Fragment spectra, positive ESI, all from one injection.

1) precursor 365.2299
54.986 / 35, 93.056 / 42, 93.070 / 51 "C7H9+", 96.019 / 71
107.011 / 51 "C4H4NaO2+", 135.040 / 50, 180.112 / 91, 209.115 / 452 "C10H18NaO3+"
235.131 / 95 "C12H20NaO3+", 247.130 / 97 "C13H20NaO3+", 265.141 / 947 "C13H22NaO4+", 269.198 / 48
365.229 / 999 "precursor"
Assignment: Best ion formula, uncertain: C19H34NaO5+. Likely class: Fatty Acyls. (p = 0.68). Elutes at 300 s.

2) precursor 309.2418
55.055 / 306 "C4H7+", 67.055 / 702 "C5H7+", 69.070 / 422 "C5H9+", 71.086 / 294 "C5H11+"
79.055 / 382 "C6H7+", 81.071 / 673 "C6H9+", 93.071 / 651 "C7H9+", 95.086 / 612 "C7H11+"
99.081 / 353 "C6H11O+", 107.086 / 498 "C8H11+", 109.101 / 436 "C8H13+", 139.112 / 274 "C9H15O+"
277.216 / 999 "C18H29O2+", 309.244 / 584 "precursor"
Assignment: Tentatively the lipid FA 18:3;O methyl ester (C19H32O3, [M+H]+). (p = 0.63). Elutes at 288 s.

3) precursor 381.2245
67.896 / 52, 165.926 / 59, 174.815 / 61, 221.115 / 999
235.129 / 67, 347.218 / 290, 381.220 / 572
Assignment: No confident formula. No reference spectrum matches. Elutes at 272 s.

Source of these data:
Species: Malleastrum horokoke
Acquired on: Q Exactive
Method: Q Exactive, reverse phase C18, ESI positive
Extract: ethyl acetate (100%)
Material: leaves
Study: sdiv ecometabolomics toydataset
Repository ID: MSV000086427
